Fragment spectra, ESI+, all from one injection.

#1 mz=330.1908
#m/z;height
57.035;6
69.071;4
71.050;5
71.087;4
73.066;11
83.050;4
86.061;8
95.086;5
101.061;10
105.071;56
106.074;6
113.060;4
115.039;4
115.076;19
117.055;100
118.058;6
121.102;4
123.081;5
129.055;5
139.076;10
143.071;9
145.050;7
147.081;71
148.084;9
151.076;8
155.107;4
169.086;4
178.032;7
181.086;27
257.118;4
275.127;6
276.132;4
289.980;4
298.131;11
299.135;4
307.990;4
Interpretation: Ion formula probably C16H28NO6+. RT 442 s.
Fragment ions: 57.035 C3H5O+; 69.071 C5H9+; 71.050 C4H7O+; 73.066 C4H9O+; 83.050 C5H7O+; 95.086 C7H11+; 101.061 C5H9O2+; 105.071 C8H9+; 113.060 C6H9O2+; 115.039 C5H7O3+; 115.076 C6H11O2+; 117.055 C5H9O3+; 121.102 C9H13+; 123.081 C8H11O+; 129.055 C6H9O3+; 139.076 C8H11O2+; 145.050 C6H9O4+; 147.081 C10H11O+; 151.076 C9H11O2+; 155.107 C9H15O2+; 169.086 C9H13O3+; 181.086 C10H13O3+

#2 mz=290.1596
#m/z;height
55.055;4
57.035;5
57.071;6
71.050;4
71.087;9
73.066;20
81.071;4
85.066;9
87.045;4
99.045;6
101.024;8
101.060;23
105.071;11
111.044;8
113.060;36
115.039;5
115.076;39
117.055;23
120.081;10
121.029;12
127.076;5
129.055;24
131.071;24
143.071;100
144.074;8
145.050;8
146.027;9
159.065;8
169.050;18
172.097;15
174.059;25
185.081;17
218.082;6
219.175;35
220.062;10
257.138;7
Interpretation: Ion C13H24NO6+, likely [M+NH4]+ of C13H20O6; structure open. RT 441 s.
Fragment ions: 55.055 C4H7+; 57.035 C3H5O+; 57.071 C4H9+; 71.050 C4H7O+; 71.087 C5H11+; 73.066 C4H9O+; 81.071 C6H9+; 85.066 C5H9O+; 87.045 C4H7O2+; 99.045 C5H7O2+; 101.024 C4H5O3+; 101.060 C5H9O2+; 105.071 C8H9+; 111.044 C6H7O2+; 113.060 C6H9O2+; 115.039 C5H7O3+; 115.076 C6H11O2+; 117.055 C5H9O3+; 121.029 C7H5O2+; 127.076 C7H11O2+; 129.055 C6H9O3+; 131.071 C6H11O3+; 145.050 C6H9O4+; 159.065 C7H11O4+; 172.097 C8H14NO3+; 185.081 C9H13O4+

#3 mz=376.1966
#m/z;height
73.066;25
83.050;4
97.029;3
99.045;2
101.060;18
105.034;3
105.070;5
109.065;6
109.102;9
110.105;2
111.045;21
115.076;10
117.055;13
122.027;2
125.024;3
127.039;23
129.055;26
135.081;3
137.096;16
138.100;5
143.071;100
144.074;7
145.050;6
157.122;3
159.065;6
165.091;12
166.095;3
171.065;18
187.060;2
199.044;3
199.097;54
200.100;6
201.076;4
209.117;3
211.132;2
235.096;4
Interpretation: Ion formula probably C17H30NO8+. RT 443 s.
Fragment ions: 73.066 C4H9O+; 101.060 C5H9O2+; 105.070 C8H9+; 109.065 C7H9O+; 109.102 C8H13+; 111.045 C6H7O2+; 115.076 C6H11O2+; 117.055 C5H9O3+; 127.039 C6H7O3+; 129.055 C6H9O3+; 137.096 C9H13O+; 145.050 C6H9O4+; 159.065 C7H11O4+; 165.091 C10H13O2+; 171.065 C8H11O4+; 199.097 C10H15O4+

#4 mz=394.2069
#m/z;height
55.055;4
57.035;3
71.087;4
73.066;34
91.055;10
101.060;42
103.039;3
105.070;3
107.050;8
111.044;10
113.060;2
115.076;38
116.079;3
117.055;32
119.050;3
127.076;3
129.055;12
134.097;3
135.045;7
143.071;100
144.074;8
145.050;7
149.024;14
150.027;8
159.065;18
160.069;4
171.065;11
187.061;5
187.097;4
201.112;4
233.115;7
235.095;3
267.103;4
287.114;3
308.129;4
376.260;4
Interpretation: Ion formula probably C17H32NO9+. RT 441 s.
Fragment ions: 73.066 C4H9O+; 91.055 C7H7+; 101.060 C5H9O2+; 107.050 C7H7O+; 111.044 C6H7O2+; 115.076 C6H11O2+; 117.055 C5H9O3+; 129.055 C6H9O3+; 135.045 C8H7O2+; 145.050 C6H9O4+; 149.024 C8H5O3+; 159.065 C7H11O4+; 171.065 C8H11O4+; 187.061 C8H11O5+

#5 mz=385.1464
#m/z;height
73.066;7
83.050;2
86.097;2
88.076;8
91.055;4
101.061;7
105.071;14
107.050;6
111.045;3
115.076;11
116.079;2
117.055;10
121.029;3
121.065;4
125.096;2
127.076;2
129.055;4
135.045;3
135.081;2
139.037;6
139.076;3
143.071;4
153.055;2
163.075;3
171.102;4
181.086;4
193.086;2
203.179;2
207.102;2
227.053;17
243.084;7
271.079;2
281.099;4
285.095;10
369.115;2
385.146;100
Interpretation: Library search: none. No confident formula. Small ions: 135.081 C9H11O+, 129.055 C6H9O3+, 127.076 C7H11O2+, 121.065 C8H9O+, 117.055 C5H9O3+, 115.076 C6H11O2+, 111.045 C6H7O2+, 107.050 C7H7O+, 105.071 C8H9+, 101.061 C5H9O2+, 91.055 C7H7+, 88.076 C4H10NO+, 86.097 C5H12N+, 83.050 C5H7O+, 73.066 C4H9O+. RT 440 s.

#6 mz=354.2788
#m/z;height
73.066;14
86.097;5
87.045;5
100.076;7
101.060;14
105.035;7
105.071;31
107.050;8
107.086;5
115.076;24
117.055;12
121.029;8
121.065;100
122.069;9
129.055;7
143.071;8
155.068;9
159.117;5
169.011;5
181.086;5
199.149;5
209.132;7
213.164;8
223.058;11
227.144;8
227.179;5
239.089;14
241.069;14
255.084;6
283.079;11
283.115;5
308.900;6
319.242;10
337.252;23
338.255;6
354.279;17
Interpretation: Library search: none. Candidate ion formulas, none certain: C24H36NO+ (score 0.77, explains 45%). If right, neutral C24H35NO, [M+H]+. Under C24H36NO+: fragment formulas: 337.252 C24H33O+, 319.242 C24H31+, 227.179 C17H23+, 227.144 C16H19O+, 213.164 C16H21+, 209.132 C16H17+, 199.149 C15H19+, 159.117 C12H15+, 121.065 C8H9O+, 107.086 C8H11+, 107.050 C7H7O+, 105.071 C8H9+, 105.035 C7H5O+, 100.076 C5H10NO+, 86.097 C5H12N+, 73.066 C4H9O+. Losses from the precursor: NH3 to 337.252. RT 440 s.

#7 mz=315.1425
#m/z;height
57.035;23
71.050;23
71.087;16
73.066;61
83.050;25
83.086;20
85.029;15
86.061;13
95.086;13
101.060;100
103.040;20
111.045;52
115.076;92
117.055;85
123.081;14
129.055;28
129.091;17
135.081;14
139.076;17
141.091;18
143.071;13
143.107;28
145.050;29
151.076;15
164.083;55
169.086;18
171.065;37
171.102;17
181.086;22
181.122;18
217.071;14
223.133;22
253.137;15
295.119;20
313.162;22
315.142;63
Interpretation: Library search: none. No confident formula. Losses from the precursor: C6H10O4 to 169.086, C6H12O6 to 135.081. Small ions: 143.107 C8H15O2+, 135.081 C9H11O+, 129.091 C7H13O2+, 129.055 C6H9O3+, 123.081 C8H11O+, 117.055 C5H9O3+, 115.076 C6H11O2+, 111.045 C6H7O2+, 103.040 C4H7O3+, 101.060 C5H9O2+, 95.086 C7H11+, 86.061 C4H8NO+, 85.029 C4H5O2+, 83.086 C6H11+, 83.050 C5H7O+, 71.050 C4H7O+. RT 441 s.

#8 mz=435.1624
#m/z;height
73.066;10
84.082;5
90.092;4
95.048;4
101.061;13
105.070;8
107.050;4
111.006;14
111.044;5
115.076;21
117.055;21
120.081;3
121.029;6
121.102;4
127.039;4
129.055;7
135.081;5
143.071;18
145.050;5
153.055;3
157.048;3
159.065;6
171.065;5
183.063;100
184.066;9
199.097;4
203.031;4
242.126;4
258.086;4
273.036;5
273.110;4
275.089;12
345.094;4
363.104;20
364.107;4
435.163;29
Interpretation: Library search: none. Candidate ion formulas, none certain: C20H28NaO9+ (score 0.31, explains 88%). Small ions: 129.055 C6H9O3+, 117.055 C5H9O3+, 115.076 C6H11O2+, 111.044 C6H7O2+, 105.070 C8H9+, 101.061 C5H9O2+, 84.082 C5H10N+. RT 442 s.

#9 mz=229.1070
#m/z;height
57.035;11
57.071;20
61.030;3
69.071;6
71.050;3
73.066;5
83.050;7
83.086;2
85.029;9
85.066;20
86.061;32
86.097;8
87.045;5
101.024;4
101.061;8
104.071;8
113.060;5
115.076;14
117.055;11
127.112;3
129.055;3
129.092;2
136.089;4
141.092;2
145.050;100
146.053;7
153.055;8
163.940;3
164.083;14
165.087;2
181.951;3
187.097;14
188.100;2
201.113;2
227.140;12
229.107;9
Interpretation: Ion formula probably C11H17O5+. The call may need more than this one scan. RT 442 s.
Fragment ions: 57.035 C3H5O+; 57.071 C4H9+; 69.071 C5H9+; 73.066 C4H9O+; 83.050 C5H7O+; 85.029 C4H5O2+; 85.066 C5H9O+; 87.045 C4H7O2+; 101.024 C4H5O3+; 101.061 C5H9O2+; 113.060 C6H9O2+; 115.076 C6H11O2+; 117.055 C5H9O3+; 145.050 C6H9O4+ loss of C5H8O; 153.055 C8H9O3+ loss of C3H8O2; 164.083 C10H12O2+•; 187.097 C9H15O4+ loss of C2H2O; 229.107 C11H17O5+ precursor
Structure candidates for C11H18O6 [M+H-H2O]+, most likely first: CC=C(C)C(=O)OC1OC(C)C(O)C(O)C1O (in silico): 0.06; CC=C(C)C(=O)OC1C(O)C(C)OC(O)C1O (in silico): 0.05; not listed: 0.89

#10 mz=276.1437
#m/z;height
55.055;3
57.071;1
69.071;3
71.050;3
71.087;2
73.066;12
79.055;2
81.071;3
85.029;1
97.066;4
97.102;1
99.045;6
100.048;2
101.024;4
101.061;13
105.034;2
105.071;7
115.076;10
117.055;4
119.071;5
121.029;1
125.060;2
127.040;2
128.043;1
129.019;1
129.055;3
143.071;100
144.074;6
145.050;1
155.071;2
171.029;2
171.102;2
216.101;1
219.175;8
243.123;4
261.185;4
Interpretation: Ion formula probably C12H22NO6+. This scan alone may not settle the call. RT 440 s.
Fragment ions: 73.066 C4H9O+; 99.045 C5H7O2+; 101.061 C5H9O2+; 105.071 C8H9+; 115.076 C6H11O2+; 117.055 C5H9O3+; 119.071 C5H11O3+

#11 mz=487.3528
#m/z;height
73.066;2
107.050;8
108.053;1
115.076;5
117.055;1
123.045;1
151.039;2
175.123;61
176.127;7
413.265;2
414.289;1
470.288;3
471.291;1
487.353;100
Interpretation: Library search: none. Candidate ion formulas, none certain: C29H47N2O4+ (score 0.40, explains 69%). Small ions: 115.076 C6H11O2+, 107.050 C7H7O+. RT 442 s.

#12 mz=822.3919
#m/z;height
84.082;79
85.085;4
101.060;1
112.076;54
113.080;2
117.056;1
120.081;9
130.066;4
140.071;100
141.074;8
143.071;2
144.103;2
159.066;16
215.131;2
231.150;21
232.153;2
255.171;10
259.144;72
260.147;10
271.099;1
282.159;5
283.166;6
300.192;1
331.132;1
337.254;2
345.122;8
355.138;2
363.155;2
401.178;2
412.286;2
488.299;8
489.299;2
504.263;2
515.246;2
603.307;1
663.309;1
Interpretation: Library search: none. No confident formula. Small ions: 140.071 C7H10NO2+, 120.081 C8H10N+, 112.076 C6H10NO+, 84.082 C5H10N+. RT 442 s.

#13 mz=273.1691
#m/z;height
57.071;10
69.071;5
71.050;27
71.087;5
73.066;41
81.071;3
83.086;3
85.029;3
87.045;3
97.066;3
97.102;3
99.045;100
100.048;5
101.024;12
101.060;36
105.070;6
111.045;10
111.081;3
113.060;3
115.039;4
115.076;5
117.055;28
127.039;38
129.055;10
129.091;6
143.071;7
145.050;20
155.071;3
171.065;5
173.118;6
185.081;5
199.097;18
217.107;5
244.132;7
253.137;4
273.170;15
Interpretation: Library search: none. No confident formula. Small ions: 173.118 C9H17O3+, 129.091 C7H13O2+, 129.055 C6H9O3+, 127.039 C6H7O3+, 117.055 C5H9O3+, 115.076 C6H11O2+, 111.045 C6H7O2+, 105.070 C8H9+, 101.060 C5H9O2+, 101.024 C4H5O3+, 99.045 C5H7O2+, 73.066 C4H9O+. RT 439 s.

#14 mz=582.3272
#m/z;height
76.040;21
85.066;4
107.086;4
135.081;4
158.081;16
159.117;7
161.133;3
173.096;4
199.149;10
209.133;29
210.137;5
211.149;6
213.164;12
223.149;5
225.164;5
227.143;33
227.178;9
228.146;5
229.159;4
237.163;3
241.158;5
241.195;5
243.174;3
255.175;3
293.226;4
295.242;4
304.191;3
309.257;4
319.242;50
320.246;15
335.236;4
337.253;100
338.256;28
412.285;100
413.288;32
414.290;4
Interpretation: Ion formula probably C30H48NO10+. Another ion of the same compound would help confirm this. RT 442 s.
Fragment ions: 76.040 C2H6NO2+; 85.066 C5H9O+; 107.086 C8H11+; 158.081 C7H12NO3+; 159.117 C12H15+; 199.149 C15H19+; 209.133 C16H17+; 211.149 C16H19+; 213.164 C16H21+; 223.149 C17H19+; 225.164 C17H21+; 227.143 C16H19O+; 229.159 C16H21O+; 241.158 C17H21O+; 241.195 C18H25+; 295.242 C22H31+; 319.242 C24H31+; 337.253 C24H33O+; 412.285 C26H38NO3+

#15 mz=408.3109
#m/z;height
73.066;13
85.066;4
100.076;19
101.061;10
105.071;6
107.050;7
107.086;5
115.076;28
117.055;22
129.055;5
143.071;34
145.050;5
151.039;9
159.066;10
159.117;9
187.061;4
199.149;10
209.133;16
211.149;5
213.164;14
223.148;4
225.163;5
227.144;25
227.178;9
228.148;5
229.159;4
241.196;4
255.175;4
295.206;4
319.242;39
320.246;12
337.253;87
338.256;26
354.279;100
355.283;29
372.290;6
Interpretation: [M+H]+ of C24H41NO4; a weak lead is CC(CCC(N)=O)C1CCC2C3C(O)CC4CC(O)CCC4(C)C3CC(O)C12C or something close to it. Likely class: Steroids and steroid derivatives. RT 440 s.
Fragment ions: 73.066 C4H9O+; 85.066 C5H9O+; 100.076 C5H10NO+; 101.061 C5H9O2+; 105.071 C8H9+; 107.050 C7H7O+; 107.086 C8H11+; 115.076 C6H11O2+; 117.055 C5H9O3+; 129.055 C6H9O3+; 145.050 C6H9O4+; 151.039 C8H7O3+; 159.066 C7H11O4+; 159.117 C12H15+; 199.149 C15H19+; 209.133 C16H17+; 211.149 C16H19+; 213.164 C16H21+; 223.148 C17H19+; 295.206 C21H27O+; 319.242 C24H31+ loss of H11NO4; 337.253 C24H33O+ loss of H9NO3; 354.279 C24H36NO+ loss of 3 H2O; 372.290 C24H38NO2+ loss of 2 H2O
Structure candidates for C24H41NO4 [M+H]+, most likely first: CC(CCC(N)=O)C1CCC2C3C(O)CC4CC(O)CCC4(C)C3CC(O)C12C: 0.40; not listed: 0.60

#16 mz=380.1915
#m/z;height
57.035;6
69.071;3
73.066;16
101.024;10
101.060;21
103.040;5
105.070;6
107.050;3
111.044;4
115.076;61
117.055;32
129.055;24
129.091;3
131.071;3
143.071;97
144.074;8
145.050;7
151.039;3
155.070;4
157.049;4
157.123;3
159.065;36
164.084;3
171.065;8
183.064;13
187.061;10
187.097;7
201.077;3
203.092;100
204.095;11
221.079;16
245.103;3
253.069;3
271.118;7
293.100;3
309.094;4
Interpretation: Ion C16H30NO9+, likely [M+NH4]+ of C16H26O9; structure open. RT 442 s.
Fragment ions: 57.035 C3H5O+; 73.066 C4H9O+; 101.024 C4H5O3+; 101.060 C5H9O2+; 103.040 C4H7O3+; 105.070 C8H9+; 111.044 C6H7O2+; 115.076 C6H11O2+; 117.055 C5H9O3+; 129.055 C6H9O3+; 145.050 C6H9O4+; 159.065 C7H11O4+; 171.065 C8H11O4+; 187.061 C8H11O5+; 187.097 C9H15O4+; 203.092 C9H15O5+; 271.118 C13H19O6+

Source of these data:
Sample origin: Fusarium fujikuroi
Mass spectrometer: Q Exactive
Medium: high-nitrogen ICI medium (60 mM NH4NO3)
Material: culture extract
Treatment: unconditioned medium control
Dataset: Fusarium
